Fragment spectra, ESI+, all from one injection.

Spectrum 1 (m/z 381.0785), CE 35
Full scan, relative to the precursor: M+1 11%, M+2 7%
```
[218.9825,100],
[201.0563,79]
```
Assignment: Reads as inorganic or metal-containing ion. A better scan would help confirm this. RT = 13.0 min

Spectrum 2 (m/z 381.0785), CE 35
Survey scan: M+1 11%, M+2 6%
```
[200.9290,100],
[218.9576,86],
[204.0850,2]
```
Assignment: Reads as inorganic or metal-containing ion. RT = 13.0 min

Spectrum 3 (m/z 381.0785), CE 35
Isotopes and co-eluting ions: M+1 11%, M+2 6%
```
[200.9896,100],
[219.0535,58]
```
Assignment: Reads as inorganic or metal-containing ion. A better scan would help confirm this. RT = 13.0 min

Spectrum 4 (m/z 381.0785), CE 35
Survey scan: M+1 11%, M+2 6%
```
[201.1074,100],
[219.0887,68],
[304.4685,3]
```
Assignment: Reads as inorganic or metal-containing ion. A better scan would help confirm this. RT = 13.1 min

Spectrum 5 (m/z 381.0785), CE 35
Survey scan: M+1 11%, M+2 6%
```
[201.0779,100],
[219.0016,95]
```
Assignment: Reads as inorganic or metal-containing ion. A better scan would help confirm this. RT = 13.1 min

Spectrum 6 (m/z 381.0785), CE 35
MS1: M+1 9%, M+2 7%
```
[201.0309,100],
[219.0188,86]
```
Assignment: Reads as inorganic or metal-containing ion. A better scan would help confirm this. RT = 13.1 min

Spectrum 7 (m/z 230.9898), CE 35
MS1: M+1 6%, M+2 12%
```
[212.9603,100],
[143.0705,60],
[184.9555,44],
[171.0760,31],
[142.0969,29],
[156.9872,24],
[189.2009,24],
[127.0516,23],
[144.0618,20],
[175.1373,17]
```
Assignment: Unassigned. RT = 14.6 min

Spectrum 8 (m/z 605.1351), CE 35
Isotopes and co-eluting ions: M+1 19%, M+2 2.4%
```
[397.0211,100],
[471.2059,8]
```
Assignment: Tentative formulas, best first: C25H35O11P2S+ (92% of fragment height). RT = 16.1 min

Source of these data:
Listed for the study as a whole: Petroselinum crispum, blank sample
MS platform: LTQ-FT (Thermo Fisher Scientific)
Sample metadata: treatment: cultivation shelf grown, 34S labeled; cultivar: Paramount; tissue: shoot; organism: Petroselinum crispum
Project: LC-MS analysis of parsley
